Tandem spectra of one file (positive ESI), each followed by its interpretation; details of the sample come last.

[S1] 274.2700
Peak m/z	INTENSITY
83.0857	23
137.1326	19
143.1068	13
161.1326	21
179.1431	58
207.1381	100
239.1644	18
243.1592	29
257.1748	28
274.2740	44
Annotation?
Formula: undetermined. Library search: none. Retention 8.8 min.

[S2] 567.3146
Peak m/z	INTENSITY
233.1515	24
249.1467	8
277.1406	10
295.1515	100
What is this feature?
Best ion formula, uncertain: C25H52KO11+. This ion alone may not settle the call. Retention 6.2 min.

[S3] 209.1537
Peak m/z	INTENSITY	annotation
83.0858	19	C6H11+
84.9599	31
107.0856	32	C8H11+
109.0649	15	C7H9O+
109.1013	14	C8H13+
123.1169	30
135.1170	17
151.1119	100
191.1434	14	C13H19O+ loss of H2O
209.1538	93	C13H21O2+ precursor
What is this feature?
Ion C13H21O2+, likely [M+H]+ of C13H20O2; structure open. Estimated probability 0.78. Retention 7.2 min.
Structure candidates for C13H20O2 [M+H]+, most likely first: 0.05 CC(=O)C=CC12OC1(C)CCCC2(C)C; 0.05 3,3,5-trimethyl-4-[(E)-3-oxobut-1-enyl]cyclohexan-1-one, CC(=O)C=CC1C(C)CC(=O)CC1(C)C; 0.90 something else

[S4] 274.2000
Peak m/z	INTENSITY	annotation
83.0857	21	C6H11+
137.1325	18	C10H17+
143.1068	13	C8H15O2+
161.1326	20	C12H17+
179.1431	54	C12H19O+ loss of C2H9NO3
193.1588	12	C13H21O+ loss of CH7NO3
207.1381	100	C13H19O2+ loss of CH9NO2
239.1643	24	C14H23O3+ loss of H2O + NH3
243.1591	30	C13H23O4+ loss of CH5N
257.1748	32	C14H25O4+ loss of NH3
What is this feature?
Best ion formula, uncertain: C14H28NO4+. Estimated probability 0.74. Retention 8.8 min.

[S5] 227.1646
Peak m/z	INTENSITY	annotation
100.1122	49
107.0857	31	C8H11+
125.0963	26	C8H13O+
133.1013	90	C10H13+ loss of C3H10O3
135.1169	36
151.1120	30
163.1483	31	C12H19+ loss of CH2O2 + H2O
173.1327	80	C13H17+ loss of 3 H2O
191.1433	51	C13H19O+ loss of 2 H2O
209.1530	100	C13H21O2+ loss of H2O
Best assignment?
Ion C13H23O3+, likely [M+H]+ of C13H22O3; structure open. Estimated probability 0.88. Retention 8.2 min.
Structure candidates for C13H22O3 [M+H]+, most likely first: 0.21 tridecane-2,7,12-trione, CC(=O)CCCCC(=O)CCCCC(C)=O; 0.79 something else

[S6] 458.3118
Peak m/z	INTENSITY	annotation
113.0598	50	C6H9O2+
151.1119	40
195.1382	48	C12H19O2+
197.1174	53	C11H17O3+
243.1746	23	C17H23O+
261.1851	68
289.1798	69
307.1902	39
423.2746	67	C24H39O6+ loss of H2O + NH3
441.2853	100	C24H41O7+ loss of NH3
What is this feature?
Best ion formula, uncertain: C24H44NO7+. Estimated probability 0.53. Retention 9.6 min.

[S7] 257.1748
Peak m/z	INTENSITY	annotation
83.0857	42	C6H11+
109.1013	24	C8H13+
113.0597	23	C6H9O2+
129.0910	23	C7H13O2+
135.1169	30
175.1483	41	C13H19+ loss of CH6O4
193.1588	100	C13H21O+ loss of CH2O2 + H2O
207.1381	28	C13H19O2+ loss of CH6O2
221.1539	97	C14H21O2+ loss of 2 H2O
239.1643	84	C14H23O3+ loss of H2O
Identity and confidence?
Ion C14H25O4+, likely [M+H]+ of C14H24O4; structure open. This scan alone may not settle the call. Estimated probability 0.90. Retention 9.0 min.

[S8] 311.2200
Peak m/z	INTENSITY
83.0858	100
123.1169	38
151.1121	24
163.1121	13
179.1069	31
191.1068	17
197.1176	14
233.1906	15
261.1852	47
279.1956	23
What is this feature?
Fragments with one fitting formula: 83.0858 C6H11+. Formula: undetermined. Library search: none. Retention 8.9 min.

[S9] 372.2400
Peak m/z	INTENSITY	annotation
81.0692	10	C6H9+
141.0910	17	C8H13O2+
241.1591	13	C17H21O+
259.1693	24	C17H23O2+
269.1536	17	C18H21O2+
287.1641	85	C18H23O3+ loss of CH11NO3
305.1747	40	C18H25O4+ loss of CH9NO2
319.1906	100	C19H27O4+ loss of 2 H2O + NH3
319.2253	13
337.2011	11	C19H29O5+ loss of H2O + NH3
What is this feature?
Ion C19H34NO6+, likely [M+NH4]+ of C19H30O6; structure open. This scan alone may not settle the call. Estimated probability 0.76. Retention 9.1 min.

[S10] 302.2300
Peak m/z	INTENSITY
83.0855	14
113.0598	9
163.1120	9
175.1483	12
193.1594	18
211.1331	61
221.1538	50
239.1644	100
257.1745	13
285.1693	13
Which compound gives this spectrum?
Fragments with one fitting formula: 83.0855 C6H11+. Formula: undetermined. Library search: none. Retention 8.3 min.

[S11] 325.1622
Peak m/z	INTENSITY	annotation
96.0976	3
167.1072	4	C10H15O2+
169.1009	4	C13H13+
237.1463	34	C12H22NaO3+ loss of C3H4O3
253.1092	4
278.2754	3
279.1569	23	C14H24NaO4+ loss of CH2O2
293.1057	4
307.1517	16	C15H24NaO5+ loss of H2O
325.1628	100	C15H26NaO6+ precursor
What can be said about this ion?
Best ion formula, uncertain: C15H26NaO6+. Estimated probability 0.73. Retention 6.3 min.

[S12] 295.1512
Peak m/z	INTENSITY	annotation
249.1463	24	C13H22NaO3+ loss of CH2O2
277.1411	56	C14H22NaO4+ loss of H2O
295.1516	100	C14H24NaO5+ precursor
Which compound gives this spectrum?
Best ion formula, uncertain: C14H24NaO5+. This scan alone may not settle the call. Estimated probability 0.70. Retention 7.2 min.

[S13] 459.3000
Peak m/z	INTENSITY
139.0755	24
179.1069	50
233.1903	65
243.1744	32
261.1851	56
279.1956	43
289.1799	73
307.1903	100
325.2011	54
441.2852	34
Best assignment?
Tentative formulas, best first: C23H44N2O5P+, score 0.10. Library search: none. Retention 8.7 min.

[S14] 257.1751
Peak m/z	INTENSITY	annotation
83.0858	40	C6H11+
109.1013	22	C8H13+
113.0598	21	C6H9O2+
135.1170	28
137.0963	17	C9H13O+
163.1120	20	C11H15O+ loss of C3H10O3
175.1484	41	C13H19+ loss of CH6O4
193.1589	100	C13H21O+ loss of CH2O2 + H2O
221.1540	90	C14H21O2+ loss of 2 H2O
239.1645	74	C14H23O3+ loss of H2O
What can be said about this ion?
Ion C14H25O4+, likely [M+H]+ of C14H24O4; structure open. Class: Fatty Acyls. Estimated probability 0.88. Retention 9.3 min.

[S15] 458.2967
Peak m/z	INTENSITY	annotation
81.0702	24	C6H9+
87.0443	94	C4H7O2+
89.0599	100	C4H9O2+
99.0806	45	C6H11O+
117.0547	18	C5H9O3+
133.0862	94	C6H13O3+
143.1070	35	C8H15O2+
185.1175	18	C10H17O3+
187.1331	26	C10H19O3+
441.2700	20	C20H41O10+ loss of NH3
What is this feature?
Ion C20H44NO10+, likely [M+NH4]+ of C20H40O10; structure open. This scan alone may not settle the call. Estimated probability 0.89. Retention 6.0 min.

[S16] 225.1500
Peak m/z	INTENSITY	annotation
83.0857	95	C6H11+
95.0855	57	C7H11+
100.1121	34
107.0857	29	C8H11+
123.0804	29	C8H11O+
141.0912	31	C8H13O2+ loss of C5H8O
161.1328	64	C12H17+ loss of CH2O2 + H2O
179.1432	100	C12H19O+ loss of CH2O2
207.1385	82	C13H19O2+ loss of H2O
225.1488	49	C13H21O3+ precursor
Identity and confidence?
Ion C13H21O3+, likely [M+H]+ of C13H20O3; structure open. Estimated probability 0.89. Retention 8.1 min.

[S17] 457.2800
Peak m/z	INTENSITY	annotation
83.0857	46	C6H11+
191.1432	68	C13H19O+
219.1384	54	C14H19O2+
301.2160	58
329.2111	100	C21H29O3+
347.2226	81	C21H31O4+
357.2067	55	C22H29O4+
361.2372	64	C22H33O4+ loss of C2H8O4
375.2170	72	C22H31O5+ loss of C2H10O3
389.2318	71	C23H33O5+ loss of CH8O3
Annotation?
Ion C24H41O8+, likely [M+H]+ of C24H40O8; structure open. Estimated probability 0.83. Retention 9.7 min.

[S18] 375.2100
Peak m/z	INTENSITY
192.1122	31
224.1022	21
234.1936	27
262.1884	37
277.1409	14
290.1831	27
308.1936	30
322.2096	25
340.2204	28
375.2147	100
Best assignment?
Formula: undetermined. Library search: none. Retention 9.5 min.

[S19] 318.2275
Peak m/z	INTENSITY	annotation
131.0085	7
191.1434	6	C13H19O+
219.1384	20	C14H19O2+ loss of C2H13NO3
237.1490	8	C14H21O3+ loss of C2H11NO2
255.1592	100	C14H23O4+ loss of C2H9NO
255.1837	7
265.1442	9
277.1413	8
300.1265	6
318.2285	24	C16H32NO5+ precursor
Best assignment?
Best ion formula, uncertain: C16H32NO5+. This spectrum alone may not be enough to confirm it. Estimated probability 0.71. Retention 6.3 min.

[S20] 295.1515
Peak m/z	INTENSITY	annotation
111.0053	4	C3H4NaO3+
191.1045	4	C10H16NaO2+
207.1359	11	C11H20NaO2+ loss of C3H4O3
233.1516	61	C13H22NaO2+ loss of CH2O3
249.1464	31	C13H22NaO3+ loss of CH2O2
277.1411	32	C14H22NaO4+ loss of H2O
295.1516	100	C14H24NaO5+ precursor
Which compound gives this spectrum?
Best ion formula, uncertain: C14H24NaO5+. This scan alone may not settle the call. Estimated probability 0.72. Retention 6.4 min.

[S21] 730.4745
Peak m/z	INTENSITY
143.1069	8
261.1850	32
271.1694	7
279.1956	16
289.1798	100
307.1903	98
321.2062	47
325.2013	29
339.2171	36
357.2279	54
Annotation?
Tentative formulas, best first: C38H68NO12+, score 0.65. Assuming C38H68NO12+: fragments: 357.2279 C19H33O6+, 339.2171 C19H31O5+, 325.2013 C18H29O5+, 321.2062 C19H29O4+, 307.1903 C18H27O4+, 289.1798 C18H25O3+, 279.1956 C17H27O3+, 271.1694 C18H23O2+, 261.1850 C17H25O2+, 143.1069 C8H15O2+. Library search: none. Retention 9.1 min.

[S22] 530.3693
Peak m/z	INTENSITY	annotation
83.0857	4	C6H11+
113.0597	4
163.1119	6	C11H15O+
175.1482	6	C13H19+
183.1017	4
193.1588	13	C13H21O+
221.1539	40	C14H21O2+
239.1643	100	C14H23O3+
257.1748	44	C14H25O4+
What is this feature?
Ion C28H52NO8+, likely [M+NH4]+ of C28H48O8; structure open. Estimated probability 0.89. Retention 8.3 min.

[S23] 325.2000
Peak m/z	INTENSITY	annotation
139.0754	36	C8H11O2+
151.1123	29
158.1261	32
179.1069	45	C11H15O2+
233.1904	97	C16H25O+ loss of C2H4O4
243.1748	55	C17H23O+ loss of CH6O4
261.1851	100	C17H25O2+ loss of CH2O2 + H2O
279.1957	37	C17H27O3+ loss of CH2O2
289.1801	73	C18H25O3+ loss of 2 H2O
307.1900	72	C18H27O4+ loss of H2O
What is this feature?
Ion C18H29O5+, likely [M+H]+ of C18H28O5; structure open. Estimated probability 0.79. Retention 8.2 min.

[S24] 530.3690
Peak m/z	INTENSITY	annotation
83.0856	7	C6H11+
158.1181	5	C8H16NO2+
175.1481	4	C13H19+
193.1591	10	C13H21O+
221.1542	36	C14H21O2+
239.1648	100	C14H23O3+
257.1751	38	C14H25O4+
Which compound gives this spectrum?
Ion C28H52NO8+, likely [M+NH4]+ of C28H48O8; structure open. Estimated probability 0.88. Retention 8.5 min.

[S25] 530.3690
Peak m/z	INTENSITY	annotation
83.0858	5	C6H11+
163.1120	4
175.1483	6	C13H19+
183.1021	4
193.1591	11	C13H21O+
221.1540	34	C14H21O2+
239.1645	100	C14H23O3+
257.1749	45	C14H25O4+
Identity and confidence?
Ion C28H52NO8+, likely [M+NH4]+ of C28H48O8; structure open. Estimated probability 0.89. Retention 8.7 min.

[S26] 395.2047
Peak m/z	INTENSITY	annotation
349.1991	28	C18H30NaO5+ loss of CH2O2
377.1940	80	C19H30NaO6+ loss of H2O
395.2053	100	C19H32NaO7+ precursor
Which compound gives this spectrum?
Best ion formula, uncertain: C19H32NaO7+. Estimated probability 0.85. Retention 8.0 min.

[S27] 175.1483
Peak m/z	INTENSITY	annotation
86.0060	7
88.0217	70
92.9496	3
105.0699	9	C8H9+ loss of C5H10
119.0857	50	C9H11+ loss of C4H8
130.0323	62
133.1013	53	C10H13+ loss of C3H6
147.1170	23	C11H15+ loss of C2H4
160.1245	3
175.1483	100	C13H19+ precursor
Which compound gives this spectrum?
The ion is C13H19+. May be an in-source fragment. Estimated probability 0.92. Retention 8.5 min.

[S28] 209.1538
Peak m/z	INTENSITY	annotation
84.9599	100
102.9705	19
107.0857	82	C8H11+
123.1172	23
125.0961	27	C8H13O+ loss of C5H8O
135.1168	21
143.9971	24
151.1122	31
153.0914	19	C9H13O2+ loss of C4H8
209.1535	57	C13H21O2+ precursor
Identity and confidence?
The ion is C13H21O2+. Estimated probability 1.00. Retention 7.4 min.

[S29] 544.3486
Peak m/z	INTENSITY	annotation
151.1120	13
191.1431	12	C13H19O+
219.1385	18	C14H19O2+
301.2159	12
329.2115	20
347.2223	32
375.2173	30
491.3018	14	C28H43O7+ loss of 2 H2O + NH3
509.3116	100	C28H45O8+ loss of H2O + NH3
527.3215	16	C28H47O9+ loss of NH3
What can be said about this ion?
Ion C28H50NO9+, likely [M+NH4]+ of C28H46O9; structure open. Estimated probability 0.85. Retention 9.4 min.

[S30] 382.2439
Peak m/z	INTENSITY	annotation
81.0702	25	C6H9+
87.0444	23	C4H7O2+
89.0599	52	C4H9O2+
99.0442	100	C5H7O2+
99.0806	66	C6H11O+
107.0705	8	C4H11O3+
117.0548	42	C5H9O3+
187.1332	35	C10H19O3+
259.1543	100
365.2171	22	C17H33O8+ loss of NH3
Best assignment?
Ion C17H36NO8+, likely [M+NH4]+ of C17H32O8; structure open. Estimated probability 0.93. Retention 6.0 min.

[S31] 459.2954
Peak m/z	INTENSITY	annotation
233.1902	69	C16H25O+
243.1744	29	C17H23O+
251.1283	45	C14H19O4+
261.1852	77
279.1955	33	C17H27O3+
289.1799	45
307.1903	100
325.2011	51	C18H29O5+
401.1918	18
441.2847	45	C24H41O7+ loss of H2O
What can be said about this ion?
Best ion formula, uncertain: C24H43O8+. Estimated probability 0.53. Retention 9.1 min.

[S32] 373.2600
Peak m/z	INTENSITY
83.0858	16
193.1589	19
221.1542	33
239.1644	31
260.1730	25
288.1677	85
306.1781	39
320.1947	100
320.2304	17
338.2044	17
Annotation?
Fragments with one fitting formula: 83.0858 C6H11+. Formula: undetermined. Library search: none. Retention 9.2 min.

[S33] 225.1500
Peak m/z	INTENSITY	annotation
95.0857	56	C7H11+
107.0857	20	C8H11+
109.1014	54	C8H13+
121.1014	100
123.1170	27
137.0963	19	C9H13O+ loss of C4H8O2
151.1484	96	C11H19+ loss of C2H2O3
161.1328	61	C12H17+ loss of CH2O2 + H2O
179.1433	84	C12H19O+ loss of CH2O2
207.1384	27	C13H19O2+ loss of H2O
What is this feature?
Ion C13H21O3+, likely [M+H]+ of C13H20O3; structure open. Estimated probability 0.71. Retention 7.0 min.

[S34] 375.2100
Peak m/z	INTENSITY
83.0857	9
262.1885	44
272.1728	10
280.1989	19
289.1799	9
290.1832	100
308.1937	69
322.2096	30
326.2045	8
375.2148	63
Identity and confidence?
Fragments with one fitting formula: 83.0857 C6H11+. Formula: undetermined. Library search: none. Retention 9.1 min.

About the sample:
Source given for the study: environmental samples
Mass spectrometer: Q Exactive
Setting: coral reef, Moorea
Material: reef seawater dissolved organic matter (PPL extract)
Extract: solid-phase extraction (PPL)
Study: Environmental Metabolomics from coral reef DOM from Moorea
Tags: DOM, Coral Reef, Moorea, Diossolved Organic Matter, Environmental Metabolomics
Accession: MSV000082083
